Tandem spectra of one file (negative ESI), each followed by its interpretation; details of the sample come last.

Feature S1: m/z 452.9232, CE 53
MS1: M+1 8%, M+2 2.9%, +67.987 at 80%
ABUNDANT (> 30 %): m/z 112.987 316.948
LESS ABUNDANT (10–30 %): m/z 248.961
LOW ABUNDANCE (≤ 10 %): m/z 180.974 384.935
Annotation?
Likely inorganic or metal-containing ion. Retention 11.5 min.

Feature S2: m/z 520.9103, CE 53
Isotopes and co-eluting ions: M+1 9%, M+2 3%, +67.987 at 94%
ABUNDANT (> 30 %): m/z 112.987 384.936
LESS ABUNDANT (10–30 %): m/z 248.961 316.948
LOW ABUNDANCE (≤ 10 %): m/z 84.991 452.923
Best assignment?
Likely inorganic or metal-containing ion. Retention 11.6 min.

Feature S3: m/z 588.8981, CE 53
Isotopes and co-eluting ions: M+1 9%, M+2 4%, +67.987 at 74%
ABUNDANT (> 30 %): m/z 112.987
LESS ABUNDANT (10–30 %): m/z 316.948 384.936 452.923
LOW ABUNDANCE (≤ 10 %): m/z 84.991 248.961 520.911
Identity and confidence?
Likely inorganic or metal-containing ion. Retention 11.6 min.

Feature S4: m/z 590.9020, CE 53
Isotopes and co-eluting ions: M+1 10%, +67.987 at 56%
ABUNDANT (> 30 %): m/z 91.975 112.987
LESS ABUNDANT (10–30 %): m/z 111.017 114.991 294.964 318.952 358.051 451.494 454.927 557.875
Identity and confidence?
Likely inorganic or metal-containing ion. Retention 11.6 min.

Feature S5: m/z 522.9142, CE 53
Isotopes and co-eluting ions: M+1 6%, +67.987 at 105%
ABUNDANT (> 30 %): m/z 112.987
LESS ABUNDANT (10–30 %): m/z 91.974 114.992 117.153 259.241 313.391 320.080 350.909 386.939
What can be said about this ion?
Likely inorganic or metal-containing ion. Retention 11.6 min.

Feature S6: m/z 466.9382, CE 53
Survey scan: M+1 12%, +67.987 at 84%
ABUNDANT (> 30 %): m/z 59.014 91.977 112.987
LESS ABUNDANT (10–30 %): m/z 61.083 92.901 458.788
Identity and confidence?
Likely inorganic or metal-containing ion. Retention 11.6 min.

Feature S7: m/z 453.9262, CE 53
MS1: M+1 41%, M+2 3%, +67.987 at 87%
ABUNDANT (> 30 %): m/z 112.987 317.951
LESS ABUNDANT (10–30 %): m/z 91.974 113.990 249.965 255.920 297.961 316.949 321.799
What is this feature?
Likely inorganic or metal-containing ion. Retention 11.6 min.

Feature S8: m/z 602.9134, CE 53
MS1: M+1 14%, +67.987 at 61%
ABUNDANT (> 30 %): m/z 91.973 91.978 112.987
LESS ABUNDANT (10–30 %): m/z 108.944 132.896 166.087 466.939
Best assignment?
Likely inorganic or metal-containing ion. Retention 11.6 min.

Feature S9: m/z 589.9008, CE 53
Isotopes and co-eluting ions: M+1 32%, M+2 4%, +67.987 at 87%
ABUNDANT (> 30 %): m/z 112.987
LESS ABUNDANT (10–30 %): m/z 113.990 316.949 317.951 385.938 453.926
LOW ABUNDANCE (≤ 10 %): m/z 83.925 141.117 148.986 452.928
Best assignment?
Likely inorganic or metal-containing ion. Retention 11.7 min.

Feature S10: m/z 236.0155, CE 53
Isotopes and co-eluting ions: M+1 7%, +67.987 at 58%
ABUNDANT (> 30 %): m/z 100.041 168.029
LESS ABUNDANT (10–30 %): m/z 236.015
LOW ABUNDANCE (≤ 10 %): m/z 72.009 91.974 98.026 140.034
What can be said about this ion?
Likely salt cluster ion: C6H8NO6Na2-. Retention 11.7 min.

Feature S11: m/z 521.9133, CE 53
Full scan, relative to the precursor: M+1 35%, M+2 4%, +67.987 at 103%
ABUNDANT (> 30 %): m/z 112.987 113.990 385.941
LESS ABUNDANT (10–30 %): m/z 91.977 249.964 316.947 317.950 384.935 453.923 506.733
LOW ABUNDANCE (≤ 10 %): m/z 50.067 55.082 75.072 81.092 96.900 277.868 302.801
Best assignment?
Likely inorganic or metal-containing ion. Retention 11.7 min.

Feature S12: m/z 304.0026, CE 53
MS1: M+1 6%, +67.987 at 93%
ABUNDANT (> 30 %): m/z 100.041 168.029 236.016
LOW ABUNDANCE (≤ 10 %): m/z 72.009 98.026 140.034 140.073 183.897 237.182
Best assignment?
Likely salt cluster ion: C7H9NO8Na3-. Retention 11.7 min.

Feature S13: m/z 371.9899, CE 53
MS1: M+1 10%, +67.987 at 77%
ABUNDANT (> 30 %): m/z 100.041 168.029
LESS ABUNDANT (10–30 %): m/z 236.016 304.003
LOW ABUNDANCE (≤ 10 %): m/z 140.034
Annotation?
Likely salt cluster ion: C8H10NO10Na4-. Retention 11.7 min.

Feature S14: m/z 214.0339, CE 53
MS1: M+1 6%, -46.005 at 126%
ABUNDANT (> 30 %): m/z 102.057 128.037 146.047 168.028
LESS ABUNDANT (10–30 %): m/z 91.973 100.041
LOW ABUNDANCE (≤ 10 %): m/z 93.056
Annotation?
Losses from the precursor: CH2O2 to 168.028. No formula scored well. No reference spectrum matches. Retention 11.7 min.

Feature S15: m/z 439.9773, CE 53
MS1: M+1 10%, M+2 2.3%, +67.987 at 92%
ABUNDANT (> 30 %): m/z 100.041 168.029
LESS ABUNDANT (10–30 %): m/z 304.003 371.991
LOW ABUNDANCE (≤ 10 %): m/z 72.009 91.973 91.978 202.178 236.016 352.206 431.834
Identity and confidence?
Likely salt cluster ion: C9H11NO12Na5-. Retention 11.7 min.

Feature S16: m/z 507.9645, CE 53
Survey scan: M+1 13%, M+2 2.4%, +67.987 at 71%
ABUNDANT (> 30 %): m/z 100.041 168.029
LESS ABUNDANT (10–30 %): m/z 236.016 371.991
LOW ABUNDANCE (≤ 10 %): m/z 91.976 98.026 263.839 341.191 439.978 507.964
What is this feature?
Likely salt cluster ion: C10H12NO14Na6-. Retention 11.7 min.

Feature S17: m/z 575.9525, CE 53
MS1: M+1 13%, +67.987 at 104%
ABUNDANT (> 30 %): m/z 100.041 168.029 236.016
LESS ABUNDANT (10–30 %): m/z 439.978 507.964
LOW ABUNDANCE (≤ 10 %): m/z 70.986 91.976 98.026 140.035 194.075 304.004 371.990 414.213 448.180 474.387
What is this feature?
Likely salt cluster ion: C11H13NO16Na7-. Retention 11.7 min.

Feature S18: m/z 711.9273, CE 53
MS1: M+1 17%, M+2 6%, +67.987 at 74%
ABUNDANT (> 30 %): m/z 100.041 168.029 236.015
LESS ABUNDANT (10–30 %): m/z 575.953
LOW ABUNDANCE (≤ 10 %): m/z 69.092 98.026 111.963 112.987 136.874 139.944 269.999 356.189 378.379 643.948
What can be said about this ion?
Likely salt cluster ion: C13H15NO20Na9-. Retention 11.7 min.

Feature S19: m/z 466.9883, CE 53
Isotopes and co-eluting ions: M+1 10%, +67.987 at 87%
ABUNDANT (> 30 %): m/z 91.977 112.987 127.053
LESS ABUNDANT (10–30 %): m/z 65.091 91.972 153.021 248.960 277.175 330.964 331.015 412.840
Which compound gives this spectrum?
Likely inorganic or metal-containing ion. Retention 11.8 min.

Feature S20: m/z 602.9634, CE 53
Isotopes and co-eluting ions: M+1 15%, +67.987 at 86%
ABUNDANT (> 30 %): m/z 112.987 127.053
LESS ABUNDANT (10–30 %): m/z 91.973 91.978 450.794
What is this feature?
Likely inorganic or metal-containing ion. Retention 11.8 min.

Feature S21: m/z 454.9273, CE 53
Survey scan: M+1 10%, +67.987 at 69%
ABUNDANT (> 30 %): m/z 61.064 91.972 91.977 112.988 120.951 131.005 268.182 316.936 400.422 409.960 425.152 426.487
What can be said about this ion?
Likely inorganic or metal-containing ion. A better scan would help confirm this. Retention 11.8 min.

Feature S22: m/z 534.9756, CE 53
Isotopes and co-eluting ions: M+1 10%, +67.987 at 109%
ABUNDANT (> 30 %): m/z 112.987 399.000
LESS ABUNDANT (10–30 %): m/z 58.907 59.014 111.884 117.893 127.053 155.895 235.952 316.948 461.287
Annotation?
Likely inorganic or metal-containing ion. Retention 11.8 min.

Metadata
Organism or sample type: Rattus norvegicus
MS platform: Thermo Q Exactive Orbitrap
Sample: dose: 15 mg/kg/day; time: 3 weeks treatment; health: chronic social isolation (depression model); treatment: fluoxetine; material: serum; chromatography: HILIC; SeQuant ZIC-HILIC (150 x 2.1mm,5um)
Study: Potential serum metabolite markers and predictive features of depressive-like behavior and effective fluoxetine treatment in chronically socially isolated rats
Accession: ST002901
